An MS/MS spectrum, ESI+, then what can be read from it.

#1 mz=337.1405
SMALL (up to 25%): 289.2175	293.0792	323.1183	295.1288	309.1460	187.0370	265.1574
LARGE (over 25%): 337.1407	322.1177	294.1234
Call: Ion formula probably C19H22NaO4+. Retention 4.7 min.

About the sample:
Species: Atrocalyx asturiensis
Acquired on: impact HD
Preparation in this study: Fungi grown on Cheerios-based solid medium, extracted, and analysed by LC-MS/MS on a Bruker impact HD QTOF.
Material: fungal culture extract
Medium: Cheerios-based medium
Dataset: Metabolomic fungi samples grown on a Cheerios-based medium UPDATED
